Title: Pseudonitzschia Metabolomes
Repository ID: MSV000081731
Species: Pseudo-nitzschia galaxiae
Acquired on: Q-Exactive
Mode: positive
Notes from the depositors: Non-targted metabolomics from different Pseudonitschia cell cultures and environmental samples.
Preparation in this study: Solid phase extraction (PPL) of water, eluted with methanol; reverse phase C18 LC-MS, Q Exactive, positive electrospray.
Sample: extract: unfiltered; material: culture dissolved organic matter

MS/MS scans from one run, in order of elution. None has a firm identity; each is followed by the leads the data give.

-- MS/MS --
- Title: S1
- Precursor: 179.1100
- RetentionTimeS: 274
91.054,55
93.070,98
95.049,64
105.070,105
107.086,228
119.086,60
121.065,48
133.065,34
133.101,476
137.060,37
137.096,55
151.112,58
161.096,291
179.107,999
No confident match or formula.

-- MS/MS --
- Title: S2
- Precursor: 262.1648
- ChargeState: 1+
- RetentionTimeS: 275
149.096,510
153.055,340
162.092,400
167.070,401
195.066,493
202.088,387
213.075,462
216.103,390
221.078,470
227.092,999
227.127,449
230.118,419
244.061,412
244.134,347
Mass differences fit H2O + NH3 to 227.127.

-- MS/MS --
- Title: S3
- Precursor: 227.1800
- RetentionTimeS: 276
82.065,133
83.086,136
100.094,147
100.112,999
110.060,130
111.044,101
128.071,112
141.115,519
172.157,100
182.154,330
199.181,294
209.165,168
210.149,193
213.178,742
By mass alone: 83.086 C6H11+.

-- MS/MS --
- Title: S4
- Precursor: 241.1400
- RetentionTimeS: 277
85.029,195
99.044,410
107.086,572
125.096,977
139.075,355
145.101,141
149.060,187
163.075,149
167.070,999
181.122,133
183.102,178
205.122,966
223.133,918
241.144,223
Unknown.

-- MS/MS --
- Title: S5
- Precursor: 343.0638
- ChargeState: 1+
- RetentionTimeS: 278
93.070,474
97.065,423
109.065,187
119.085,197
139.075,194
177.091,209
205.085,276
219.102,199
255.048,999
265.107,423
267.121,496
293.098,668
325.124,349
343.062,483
By mass alone: 119.085 C9H11+, 109.065 C7H9O+, 97.065 C6H9O+, 93.070 C7H9+.

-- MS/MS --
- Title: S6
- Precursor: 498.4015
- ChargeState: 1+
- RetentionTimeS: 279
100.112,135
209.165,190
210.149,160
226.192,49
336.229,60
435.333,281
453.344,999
Mass differences fit C2H7N to 453.344. By mass alone: 100.112 C6H14N+.

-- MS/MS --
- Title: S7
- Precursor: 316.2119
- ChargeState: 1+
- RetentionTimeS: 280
107.086,193 [C8H11+]
109.065,486 [C7H9O+]
113.060,429 [C6H9O2+]
153.091,412 [C9H13O2+]
175.112,388
193.122,778
217.123,558 [C14H17O2+]
221.118,328 [C13H17O3+]
235.133,546 [C14H19O3+]
253.107,206
253.144,569 [C14H21O4+]
263.128,999
281.138,971
299.150,861
Tentative composition C16H30NO5+. Another ion of the same compound would help confirm this.

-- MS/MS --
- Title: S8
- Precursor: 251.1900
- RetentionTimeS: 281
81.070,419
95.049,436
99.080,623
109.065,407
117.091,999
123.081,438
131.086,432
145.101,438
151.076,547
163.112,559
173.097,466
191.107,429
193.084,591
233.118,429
Unknown.

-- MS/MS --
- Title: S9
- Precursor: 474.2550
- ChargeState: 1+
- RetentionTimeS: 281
87.044,57 [C4H7O2+]
89.060,66 [C4H9O2+]
103.039,502 [C4H7O3+]
103.075,78 [C5H11O2+]
117.055,999 [C5H9O3+]
131.070,28
133.086,46 [C6H13O3+]
147.065,52 [C6H11O4+]
147.102,25
161.081,117 [C7H13O4+]
235.118,27
474.254,23 [precursor]
Likely COC(=O)COCCOCCOCCOCCOCCOCCOCCOCC(=O)O (C19H36O12, [M+NH4]+).
Possible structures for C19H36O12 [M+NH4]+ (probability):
- COC(=O)COCCOCCOCCOCCOCCOCCOCCOCC(=O)O (0.72)
- something else (0.28)

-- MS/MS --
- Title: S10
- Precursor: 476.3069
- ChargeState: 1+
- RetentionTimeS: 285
87.044,999 [C4H7O2+]
88.048,34
89.060,161 [C4H9O2+]
95.049,40 [C6H7O+]
109.065,28
113.060,156 [C6H9O2+]
130.086,24
131.070,146 [C6H11O3+]
133.086,104 [C6H13O3+]
147.081,24
219.123,42 [C10H19O5+]
301.106,24
447.346,36
458.295,37
[M+NH4]+ of C20H42O11; best candidate, uncertain: decaethylene glycol, OCCOCCOCCOCCOCCOCCOCCOCCOCCOCCO.
Possible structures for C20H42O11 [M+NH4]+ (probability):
- decaethylene glycol, OCCOCCOCCOCCOCCOCCOCCOCCOCCOCCO (0.59)
- COC(COCCOCCOCCOCCOCCOCCOCCOCCO)OC (0.03)
- something else (0.38)

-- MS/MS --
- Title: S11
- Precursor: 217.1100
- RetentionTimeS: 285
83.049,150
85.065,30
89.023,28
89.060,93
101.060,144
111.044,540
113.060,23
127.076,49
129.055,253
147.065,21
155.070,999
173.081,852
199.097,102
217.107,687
By mass alone: 83.049 C5H7O+.

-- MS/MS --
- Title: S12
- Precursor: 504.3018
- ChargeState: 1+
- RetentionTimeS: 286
87.044,44 [C4H7O2+]
89.060,343 [C4H9O2+]
117.055,999 [C5H9O3+]
133.086,254 [C6H13O3+]
161.081,109 [C7H13O4+]
177.112,80 [C8H17O4+]
487.275,38
Likely COC(=O)COCCOCCOCCOCCOCCOCCOCCOCCOCCO (C21H42O12, [M+NH4]+). Likely class: Carboxylic acids and derivatives.
Possible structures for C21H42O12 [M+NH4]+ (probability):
- COC(=O)COCCOCCOCCOCCOCCOCCOCCOCCOCCO (0.78)
- something else (0.22)

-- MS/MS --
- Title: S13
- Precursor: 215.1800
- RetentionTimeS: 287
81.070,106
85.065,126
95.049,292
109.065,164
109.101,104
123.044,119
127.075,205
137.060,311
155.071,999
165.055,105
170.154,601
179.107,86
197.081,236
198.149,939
By mass alone: 109.101 C8H13+, 81.070 C6H9+.

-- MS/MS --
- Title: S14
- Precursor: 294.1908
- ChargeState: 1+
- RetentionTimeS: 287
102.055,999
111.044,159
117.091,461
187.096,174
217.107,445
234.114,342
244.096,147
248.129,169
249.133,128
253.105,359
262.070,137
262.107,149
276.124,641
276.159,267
Tentative composition C13H28NO6+. This scan alone may not settle the call.

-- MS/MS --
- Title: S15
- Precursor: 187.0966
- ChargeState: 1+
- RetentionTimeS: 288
81.070,475 [C6H9+]
95.086,357 [C7H11+]
99.081,454 [C6H11O+]
109.065,502 [C7H9O+]
109.102,229 [C8H13+]
113.060,999 [C6H9O2+]
123.117,759
127.076,539 [C7H11O2+]
151.112,959
155.071,888 [C8H11O3+]
163.941,240
169.123,932
181.952,223
187.097,457 [precursor]
C9H15O4+; most likely C9H14O4 as [M+H]+. No structure assigned.

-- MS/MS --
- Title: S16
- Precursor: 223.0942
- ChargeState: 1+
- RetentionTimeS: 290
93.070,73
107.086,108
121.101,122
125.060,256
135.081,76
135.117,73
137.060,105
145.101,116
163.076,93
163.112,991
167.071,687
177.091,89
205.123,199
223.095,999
C10H16NaO4+; most likely C10H16O4 as [M+Na]+. No structure assigned.

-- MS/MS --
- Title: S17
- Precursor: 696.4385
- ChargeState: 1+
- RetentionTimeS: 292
87.044,208 [C4H7O2+]
89.060,999 [C4H9O2+]
107.070,21
131.071,30
133.086,640 [C6H13O3+]
175.097,21
177.113,215 [C8H17O4+]
679.408,25
Likely HO-PEG15-OH, OCCOCCOCCOCCOCCOCCOCCOCCOCCOCCOCCOCCOCCOCCOCCO (C30H62O16, [M+NH4]+).
Possible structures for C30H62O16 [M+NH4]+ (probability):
- HO-PEG15-OH, OCCOCCOCCOCCOCCOCCOCCOCCOCCOCCOCCOCCOCCOCCOCCO (0.89)
- something else (0.11)

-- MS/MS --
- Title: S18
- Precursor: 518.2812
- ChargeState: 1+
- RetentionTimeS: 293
87.044,49 [C4H7O2+]
89.060,64 [C4H9O2+]
103.039,485 [C4H7O3+]
103.075,65 [C5H11O2+]
117.055,999 [C5H9O3+]
131.070,21
133.086,45 [C6H13O3+]
147.065,69 [C6H11O4+]
147.102,24
161.081,124 [C7H13O4+]
191.092,23
447.349,23
518.284,32 [precursor]
[M+NH4]+ of C21H40O13; best candidate, uncertain: COC(=O)COCCOCCOCCOCCOCCOCCOCCOCCOCC(=O)O. Likely class: Carboxylic acids and derivatives.
Possible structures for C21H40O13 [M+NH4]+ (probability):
- COC(=O)COCCOCCOCCOCCOCCOCCOCCOCCOCC(=O)O (0.67)
- something else (0.33)

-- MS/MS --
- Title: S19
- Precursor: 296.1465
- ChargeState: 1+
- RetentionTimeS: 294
85.065,110 [C5H9O+]
100.076,72 [C5H10NO+]
123.081,29 [C8H11O+]
133.101,24 [C10H13+]
138.091,26 [C8H12NO+]
150.128,66 [C10H16N+]
179.107,30 [C11H15O2+]
250.109,30
250.145,26
264.088,25
265.179,38
278.105,29
278.139,123
296.148,999 [precursor]
The ion is C13H23NNaO5+. Another ion of the same compound would help confirm this.

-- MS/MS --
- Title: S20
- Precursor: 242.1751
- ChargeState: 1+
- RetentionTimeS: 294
88.076,246
106.086,928
109.101,200 [C8H13+]
113.060,173 [C6H9O2+]
137.096,272 [C9H13O+]
165.091,365 [C10H13O2+]
167.070,434
174.149,631 [C9H20NO2+]
179.107,314 [C11H15O2+]
183.102,315 [C10H15O3+]
197.116,999
210.113,161
224.136,253
242.176,289 [precursor]
Tentative composition C13H24NO3+. This spectrum alone may not be enough to confirm it.

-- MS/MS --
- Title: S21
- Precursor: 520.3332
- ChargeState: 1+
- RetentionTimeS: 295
87.044,999 [C4H7O2+]
89.060,312 [C4H9O2+]
95.049,58 [C6H7O+]
113.060,196 [C6H9O2+]
117.091,45 [C6H13O2+]
131.070,144 [C6H11O3+]
133.086,185 [C6H13O3+]
157.086,48 [C8H13O3+]
175.097,62 [C8H15O4+]
177.113,38
Likely undecaethylene glycol, OCCOCCOCCOCCOCCOCCOCCOCCOCCOCCOCCO (C22H46O12, [M+NH4]+). Likely class: Organooxygen compounds.
Possible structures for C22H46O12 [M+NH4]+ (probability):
- undecaethylene glycol, OCCOCCOCCOCCOCCOCCOCCOCCOCCOCCOCCO (0.71)
- something else (0.29)

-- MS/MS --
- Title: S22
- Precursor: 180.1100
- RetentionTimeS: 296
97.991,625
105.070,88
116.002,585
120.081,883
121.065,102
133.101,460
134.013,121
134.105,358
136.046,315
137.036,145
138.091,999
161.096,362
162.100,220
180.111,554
Mass differences fit H2O to 162.100, CH2O2 to 134.105.

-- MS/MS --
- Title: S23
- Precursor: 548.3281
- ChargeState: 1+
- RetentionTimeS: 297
87.044,64 [C4H7O2+]
89.060,386 [C4H9O2+]
117.055,999 [C5H9O3+]
133.086,293 [C6H13O3+]
161.081,105 [C7H13O4+]
177.112,84 [C8H17O4+]
531.301,29
Likely COC(=O)COCCOCCOCCOCCOCCOCCOCCOCCOCCOCCO (C23H46O13, [M+NH4]+).
Possible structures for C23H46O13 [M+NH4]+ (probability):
- COC(=O)COCCOCCOCCOCCOCCOCCOCCOCCOCCOCCO (0.73)
- O=C(O)CCOCCOCCOCCOCCOCCOCCOCCOCCOCCOCCO (0.04)
- something else (0.23)

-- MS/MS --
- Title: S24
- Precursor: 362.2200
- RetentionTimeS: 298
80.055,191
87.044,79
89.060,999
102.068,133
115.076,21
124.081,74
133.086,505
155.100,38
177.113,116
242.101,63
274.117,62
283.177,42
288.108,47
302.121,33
By mass alone: 133.086 C6H13O3+, 89.060 C4H9O2+, 87.044 C4H7O2+. Commonly read as 133.086 (polyethylene glycol unit), 89.060 (polyethylene glycol unit), though other structures fit.

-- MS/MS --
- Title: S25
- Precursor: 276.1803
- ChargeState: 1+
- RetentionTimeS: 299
88.076,675 [C4H10NO+]
111.044,227 [C6H7O2+]
111.080,311 [C7H11O+]
129.091,837 [C7H13O2+]
167.107,562 [C10H15O2+]
185.117,855 [C10H17O3+]
195.102,435 [C11H15O3+]
195.129,225
209.081,250
213.113,999 [C11H17O4+]
223.124,220
241.109,230
241.134,685
259.117,405
Tentative composition C13H26NO5+. This scan alone may not settle the call.

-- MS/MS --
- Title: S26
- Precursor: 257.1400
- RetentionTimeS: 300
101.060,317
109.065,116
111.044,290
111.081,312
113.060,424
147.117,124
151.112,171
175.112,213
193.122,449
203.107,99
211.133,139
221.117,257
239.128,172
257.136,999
By mass alone: 151.112 C10H15O+, 147.117 C11H15+, 113.060 C6H9O2+, 111.081 C7H11O+, 111.044 C6H7O2+, 109.065 C7H9O+, 101.060 C5H9O2+.

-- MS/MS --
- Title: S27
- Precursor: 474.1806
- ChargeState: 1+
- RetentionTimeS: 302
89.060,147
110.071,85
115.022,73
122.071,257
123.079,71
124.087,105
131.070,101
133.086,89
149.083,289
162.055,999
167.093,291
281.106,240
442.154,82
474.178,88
By mass alone: 167.093 C7H11N4O+, 149.083 C7H9N4+, 133.086 C6H13O3+, 131.070 C6H11O3+, 124.087 C6H10N3+, 122.071 C6H8N3+, 110.071 C5H8N3+, 89.060 C4H9O2+. Formula candidates: C22H28N5O5S+ (96% of fragment height).

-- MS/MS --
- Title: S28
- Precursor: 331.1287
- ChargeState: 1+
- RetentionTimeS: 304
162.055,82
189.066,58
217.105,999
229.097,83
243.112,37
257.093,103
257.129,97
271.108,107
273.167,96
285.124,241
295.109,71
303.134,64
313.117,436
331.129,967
The ion is C17H19N2O5+. This scan alone may not settle the call.

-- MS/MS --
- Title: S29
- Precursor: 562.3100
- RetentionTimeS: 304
87.044,422 [C4H7O2+]
89.060,168 [C4H9O2+]
103.039,550 [C4H7O3+]
103.075,60 [C5H11O2+]
117.055,999 [C5H9O3+]
131.070,47 [C6H11O3+]
133.086,115 [C6H13O3+]
147.065,75 [C6H11O4+]
161.081,116 [C7H13O4+]
177.112,42 [C8H17O4+]
235.118,32
447.347,29
[M+NH4]+ of C23H44O14; best candidate, uncertain: COC(=O)COCCOCCOCCOCCOCCOCCOCCOCCOCCOCC(=O)O.
Possible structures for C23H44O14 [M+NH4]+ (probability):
- COC(=O)COCCOCCOCCOCCOCCOCCOCCOCCOCCOCC(=O)O (0.63)
- something else (0.37)
